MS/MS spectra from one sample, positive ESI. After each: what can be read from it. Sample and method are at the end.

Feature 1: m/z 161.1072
strong (>30%): 144.080 [C10H10N+ loss of NH3] 143.073 [C10H9N+•]
medium (5-30%): 117.068 115.054 [C9H7+ loss of CH6N2] 145.084 91.054 [C7H7+ loss of C3H6N2] 155.061 127.054 103.054 [C8H7+ loss of C2H6N2]
weak (<5%): 142.065 116.057 128.051 118.066 129.056
ID: [M+H]+ of C10H12N2, probably Tryptamine, NCCc1c[nH]c2ccccc12. Class: Indoles and derivatives. Confidence 0.83. Eluted at 180 s.
Possible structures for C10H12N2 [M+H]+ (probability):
Tryptamine, NCCc1c[nH]c2ccccc12, p=83%
other, p=17%

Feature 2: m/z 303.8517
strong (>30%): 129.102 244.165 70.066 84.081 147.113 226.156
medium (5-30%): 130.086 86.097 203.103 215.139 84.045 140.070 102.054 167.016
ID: Fragments with one fitting formula: 86.097 C5H12N+, 84.081 C5H10N+, 84.045 C4H6NO+, 70.066 C4H8N+. Possible markers: 86.097 (leucine or isoleucine immonium), 84.081 (lysine or pipecolate immonium), 84.045 (glutamate or glutamine fragment). No confident formula. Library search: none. Eluted at 183 s.

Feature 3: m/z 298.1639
strong (>30%): 110.071 120.080 [C8H10N+] 70.066 [C4H8N+] 227.115 [C11H17NO4+•]
medium (5-30%): 84.080 [C5H10N+] 130.086 [C6H12NO2+] 86.096 [C5H12N+] 169.098 129.102 141.103 116.071 [C5H10NO2+] 103.055 [C8H7+] 147.112 157.100
ID: Ion formula probably C15H24NO5+. Another ion of the same compound would help confirm this. Confidence 0.62. Eluted at 183 s.

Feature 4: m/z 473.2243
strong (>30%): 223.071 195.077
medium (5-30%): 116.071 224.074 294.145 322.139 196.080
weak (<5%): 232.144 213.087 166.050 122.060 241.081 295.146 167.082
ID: Fragments with one fitting formula: 116.071 C5H10NO2+. Ranked ion formulas (unconfirmed): C20H33N4O9+ (score 0.18, explains 93%). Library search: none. Eluted at 184 s.

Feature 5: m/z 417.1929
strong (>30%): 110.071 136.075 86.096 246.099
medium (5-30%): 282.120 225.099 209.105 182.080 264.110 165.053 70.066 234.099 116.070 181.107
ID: Fragments with one fitting formula: 136.075 C8H10NO+, 116.070 C5H10NO2+, 110.071 C5H8N3+, 86.096 C5H12N+. Possible markers: 136.075 (tyrosine immonium), 110.071 (histidine immonium), 86.096 (leucine or isoleucine immonium). No confident formula. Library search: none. Eluted at 186 s.

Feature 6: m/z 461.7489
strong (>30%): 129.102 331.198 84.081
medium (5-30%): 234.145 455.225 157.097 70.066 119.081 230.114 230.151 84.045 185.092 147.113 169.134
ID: Fragments with one fitting formula: 169.134 C9H17N2O+, 157.097 C7H13N2O2+, 147.113 C6H15N2O2+, 129.102 C6H13N2O+, 119.081 C4H11N2O2+, 84.081 C5H10N+. Possible markers: 84.081 (lysine or pipecolate immonium). No confident formula. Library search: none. Eluted at 186 s.

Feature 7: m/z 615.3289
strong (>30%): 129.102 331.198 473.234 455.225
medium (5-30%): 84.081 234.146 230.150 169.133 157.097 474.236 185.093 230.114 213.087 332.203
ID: Fragments with one fitting formula: 157.097 C7H13N2O2+, 129.102 C6H13N2O+, 84.081 C5H10N+. Possible markers: 84.081 (lysine or pipecolate immonium). No confident formula. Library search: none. Eluted at 187 s.

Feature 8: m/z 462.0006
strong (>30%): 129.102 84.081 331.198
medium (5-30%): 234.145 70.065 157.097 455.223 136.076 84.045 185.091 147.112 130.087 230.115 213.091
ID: Fragments with one fitting formula: 157.097 C7H13N2O2+, 147.112 C6H15N2O2+, 136.076 C8H10NO+, 129.102 C6H13N2O+, 84.081 C5H10N+, 84.045 C4H6NO+, 70.065 C4H8N+. Possible markers: 136.076 (tyrosine immonium), 84.081 (lysine or pipecolate immonium), 84.045 (glutamate or glutamine fragment). No confident formula. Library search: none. Eluted at 188 s.

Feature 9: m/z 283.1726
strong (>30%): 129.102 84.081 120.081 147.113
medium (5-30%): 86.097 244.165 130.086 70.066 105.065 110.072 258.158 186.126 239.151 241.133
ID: Fragments with one fitting formula: 147.113 C6H15N2O2+, 129.102 C6H13N2O+, 105.065 C3H9N2O2+, 84.081 C5H10N+. Possible markers: 84.081 (lysine or pipecolate immonium). No confident formula. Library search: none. Eluted at 188 s.

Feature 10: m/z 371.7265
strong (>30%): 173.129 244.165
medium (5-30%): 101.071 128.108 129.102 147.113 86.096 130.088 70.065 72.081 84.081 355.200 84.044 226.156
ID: Fragments with one fitting formula: 147.113 C6H15N2O2+, 129.102 C6H13N2O+, 101.071 C4H9N2O+, 86.096 C5H12N+, 84.081 C5H10N+, 84.044 C4H6NO+, 72.081 C4H10N+, 70.065 C4H8N+. Possible markers: 86.096 (leucine or isoleucine immonium). No confident formula. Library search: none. Eluted at 189 s.

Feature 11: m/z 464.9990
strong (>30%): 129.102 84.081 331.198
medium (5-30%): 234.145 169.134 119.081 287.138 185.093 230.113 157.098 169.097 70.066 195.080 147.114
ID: Fragments with one fitting formula: 169.134 C9H17N2O+, 129.102 C6H13N2O+, 84.081 C5H10N+. Possible markers: 84.081 (lysine or pipecolate immonium). No confident formula. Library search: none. Eluted at 190 s.

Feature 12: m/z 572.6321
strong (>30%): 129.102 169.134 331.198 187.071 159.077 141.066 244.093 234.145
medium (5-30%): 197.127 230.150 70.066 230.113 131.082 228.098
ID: Fragments with one fitting formula: 169.134 C9H17N2O+, 159.077 C6H11N2O3+, 141.066 C6H9N2O2+, 129.102 C6H13N2O+. No confident formula. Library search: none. Eluted at 191 s.

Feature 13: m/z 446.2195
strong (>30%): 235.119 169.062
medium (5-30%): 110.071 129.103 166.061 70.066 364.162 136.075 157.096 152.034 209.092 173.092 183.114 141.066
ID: Fragments with one fitting formula: 173.092 C7H13N2O3+, 141.066 C6H9N2O2+, 110.071 C5H8N3+. Possible markers: 110.071 (histidine immonium). No confident formula. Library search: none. Eluted at 191 s.

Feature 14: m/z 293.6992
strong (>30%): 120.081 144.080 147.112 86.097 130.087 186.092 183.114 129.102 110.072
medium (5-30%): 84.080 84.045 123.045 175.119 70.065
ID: Fragments with one fitting formula: 84.080 C5H10N+, 70.065 C4H8N+. Possible markers: 84.080 (lysine or pipecolate immonium), 70.065 (proline immonium). No confident formula. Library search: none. Eluted at 192 s.

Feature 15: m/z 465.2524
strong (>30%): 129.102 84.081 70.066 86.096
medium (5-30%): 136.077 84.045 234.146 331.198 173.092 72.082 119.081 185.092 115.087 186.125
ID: Fragments with one fitting formula: 173.092 C7H13N2O3+, 129.102 C6H13N2O+, 119.081 C4H11N2O2+, 86.096 C5H12N+, 84.045 C4H6NO+. Possible markers: 86.096 (leucine or isoleucine immonium), 84.045 (glutamate or glutamine fragment). No confident formula. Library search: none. Eluted at 192 s.

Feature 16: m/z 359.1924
strong (>30%): 147.113 [C6H15N2O2+] 86.096 [C5H12N+] 130.086 [C6H12NO2+] 129.102 [C6H13N2O+] 141.102 [C7H13N2O+] 84.081 [C5H10N+] 260.196 [C12H26N3O3+ loss of C3HNO3] 155.117 [C8H15N2O+] 200.139 [C9H18N3O2+] 166.086 [C9H12NO2+] 185.056 [C7H9N2O4+]
medium (5-30%): 183.113 [C9H15N2O2+] 201.121 113.108 [C6H13N2+]
ID: C15H27N4O6+; most likely C15H26N4O6 as [M+H]+. No structure assigned. A better scan would help confirm this. Confidence 0.87. Eluted at 194 s.

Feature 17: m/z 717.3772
strong (>30%): 717.380 [precursor] 207.064 [C9H9N3O3+•] 200.140 [C9H18N3O2+] 228.132 [C8H16N6O2+•]
medium (5-30%): 260.196 [C12H26N3O3+] 147.111 181.049 [C9H9O4+] 458.191 375.227 [C21H31N2O4+] 175.040 459.185 [C21H31O11+] 490.256 441.158 129.102 [C6H13N2O+]
ID: C30H53N8O12+; most likely C30H52N8O12 as [M+H]+. No structure assigned. A better scan would help confirm this. Confidence 0.81. Eluted at 195 s.

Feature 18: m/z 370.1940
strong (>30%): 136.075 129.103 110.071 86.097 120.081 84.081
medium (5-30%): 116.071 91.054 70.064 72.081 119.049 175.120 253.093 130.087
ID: Fragments with one fitting formula: 136.075 C8H10NO+, 130.087 C6H12NO2+, 129.103 C6H13N2O+, 120.081 C8H10N+, 116.071 C5H10NO2+, 110.071 C5H8N3+, 91.054 C7H7+, 84.081 C5H10N+. Possible markers: 136.075 (tyrosine immonium), 120.081 (phenylalanine immonium), 110.071 (histidine immonium). Ranked ion formulas (unconfirmed): C21H28N3OS+ (score 0.10, explains 56%). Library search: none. Eluted at 195 s.

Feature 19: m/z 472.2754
strong (>30%): 187.108 [C8H15N2O3+] 159.113 [C7H15N2O2+]
medium (5-30%): 188.110 70.067 72.081 [C4H10N+]
weak (<5%): 136.076 [C8H10NO+] 286.175 [C13H24N3O4+] 160.118 116.071 120.081 223.071 129.100 86.096 195.073
ID: Ion formula probably C21H38N5O7+. Confidence 0.53. Eluted at 198 s.

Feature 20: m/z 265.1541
strong (>30%): 120.081 [C8H10N+] 72.081 [C4H10N+]
medium (5-30%): 166.085 [C9H12NO2+ loss of C5H9NO] 116.071 [C5H10NO2+] 121.083 84.081 [C5H10N+] 103.055 [C8H7+] 86.097 [C5H12N+] 110.072 129.102 [C6H13N2O+] 70.066 [C4H8N+]
weak (<5%): 130.087 149.059 107.048
ID: C14H21N2O3+; most likely C14H20N2O3 as [M+H]+. No structure assigned. Class: Carboxylic acids and derivatives. Confidence 0.96. Eluted at 198 s.
Possible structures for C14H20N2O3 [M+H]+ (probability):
Valylphenylalanine, CC(C)C(N)C(=O)NC(Cc1ccccc1)C(=O)O, p=10%
other, p=90%

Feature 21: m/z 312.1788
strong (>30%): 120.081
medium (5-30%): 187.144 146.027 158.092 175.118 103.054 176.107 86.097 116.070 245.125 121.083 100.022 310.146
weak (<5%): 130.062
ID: Fragments with one fitting formula: 120.081 C8H10N+, 116.070 C5H10NO2+, 103.054 C8H7+. Possible markers: 120.081 (phenylalanine immonium). No confident formula. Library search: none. Eluted at 199 s.

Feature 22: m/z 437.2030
strong (>30%): 195.076 [C9H11N2O3+] 223.071 [C10H11N2O4+]
medium (5-30%): 116.071 [C5H10NO2+] 156.077 [C6H10N3O2+] 110.072 224.074 196.080 70.066 [C4H8N+] 294.143 199.107 [C9H15N2O3+] 136.078 129.102 [C6H13N2O+] 86.096 [C5H12N+] 120.081 [C8H10N+]
ID: Ion formula probably C20H29N4O7+. Confidence 0.58. Eluted at 199 s.

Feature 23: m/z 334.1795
strong (>30%): 120.081 [C8H10N+] 173.127 [C8H17N2O2+] 141.102 [C7H13N2O+] 147.113 [C6H15N2O2+] 175.087 [C10H11N2O+] 130.086 [C6H12NO2+] 169.097 [C8H13N2O2+] 130.065 [C9H8N+]
medium (5-30%): 129.102 [C6H13N2O+] 70.066 128.106 [C7H14NO+] 143.118 [C7H15N2O+] 86.096 [C5H12N+] 172.075 [C11H10NO+]
ID: C14H28N3O4S+; most likely C14H27N3O4S as [M+H]+. No structure assigned. A better scan would help confirm this. Confidence 0.92. Eluted at 200 s.
Possible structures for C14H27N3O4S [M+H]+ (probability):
Ala-Ile-Met, CCC(C)C(NC(=O)C(C)N)C(=O)NC(CCSC)C(=O)O, p=29%
Ala-Leu-Met, CSCCC(NC(=O)C(CC(C)C)NC(=O)C(C)N)C(=O)O, p=7%
other, p=64%

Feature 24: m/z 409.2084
strong (>30%): 200.139 [C9H18N3O2+] 155.117 [C8H15N2O+] 183.112 [C9H15N2O2+] 86.097 [C5H12N+] 141.103 [C7H13N2O+] 136.075 [C8H10NO+]
medium (5-30%): 182.080 [C7H10N4O2+•] 138.091 [C8H12NO+] 165.055 [C9H9O3+] 166.087 [C9H12NO2+] 120.081 [C8H10N+] 129.103 [C6H13N2O+] 84.080 201.141
ID: [M+H]+ of C19H28N4O6; a weak lead is Asn-Leu-Tyr, CC(C)CC(NC(=O)C(N)CC(N)=O)C(=O)NC(Cc1ccc(O)cc1)C(=O)O or something close to it. Class: Polypeptides. Confidence 0.52. Eluted at 201 s.
Possible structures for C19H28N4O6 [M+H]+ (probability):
Asn-Leu-Tyr, CC(C)CC(NC(=O)C(N)CC(N)=O)C(=O)NC(Cc1ccc(O)cc1)C(=O)O, p=42%
Asn-Ile-Tyr, CCC(C)C(NC(=O)C(N)CC(N)=O)C(=O)NC(Cc1ccc(O)cc1)C(=O)O, p=10%
other, p=48%

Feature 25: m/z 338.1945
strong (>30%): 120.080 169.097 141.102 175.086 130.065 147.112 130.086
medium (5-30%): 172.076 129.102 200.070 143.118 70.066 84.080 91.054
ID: Fragments with one fitting formula: 147.112 C6H15N2O2+, 143.118 C7H15N2O+, 141.102 C7H13N2O+, 130.086 C6H12NO2+, 130.065 C9H8N+, 129.102 C6H13N2O+, 120.080 C8H10N+, 91.054 C7H7+, 84.080 C5H10N+, 70.066 C4H8N+. Possible markers: 130.065 (indole methylene), 120.080 (phenylalanine immonium), 91.054 (benzyl or tropylium). No confident formula. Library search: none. Eluted at 202 s.

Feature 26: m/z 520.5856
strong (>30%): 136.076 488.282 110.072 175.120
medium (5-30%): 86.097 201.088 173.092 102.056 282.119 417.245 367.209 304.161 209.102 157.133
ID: Fragments with one fitting formula: 173.092 C7H13N2O3+, 136.076 C8H10NO+. Possible markers: 136.076 (tyrosine immonium). No confident formula. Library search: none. Eluted at 203 s.

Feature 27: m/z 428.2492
strong (>30%): 129.102 [C6H13N2O+] 214.119 [C9H16N3O3+] 116.070 [C5H10NO2+] 213.123 [C10H17N2O3+] 157.098 [C7H13N2O2+]
medium (5-30%): 72.081 [C4H10N+] 120.081 [C8H10N+] 285.192 [C13H25N4O3+] 70.064 215.134 86.096 [C5H12N+] 143.118 [C7H15N2O+] 136.077 [C8H10NO+] 183.147
ID: Ion formula probably C19H34N5O6+. Confidence 0.65. Eluted at 204 s.

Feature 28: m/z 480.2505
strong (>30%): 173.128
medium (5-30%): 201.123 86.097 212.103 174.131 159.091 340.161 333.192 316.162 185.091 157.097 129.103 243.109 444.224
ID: Fragments with one fitting formula: 173.128 C8H17N2O2+, 159.091 C10H11N2+, 157.097 C7H13N2O2+, 86.097 C5H12N+. Possible markers: 86.097 (leucine or isoleucine immonium). No confident formula. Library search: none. Eluted at 206 s.

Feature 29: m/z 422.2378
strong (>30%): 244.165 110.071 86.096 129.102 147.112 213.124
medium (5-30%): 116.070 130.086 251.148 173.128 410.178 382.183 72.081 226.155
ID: Fragments with one fitting formula: 173.128 C8H17N2O2+, 130.086 C6H12NO2+, 129.102 C6H13N2O+, 86.096 C5H12N+. Possible markers: 86.096 (leucine or isoleucine immonium). No confident formula. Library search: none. Eluted at 206 s.

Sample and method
Species: Acinonyx jubatus
Instrument: maXis
Sample: material: feces; treatment: diet change to new meat diet; time: Pre-transition; health: healthy; method: C18 positive ESI maXis
Dataset: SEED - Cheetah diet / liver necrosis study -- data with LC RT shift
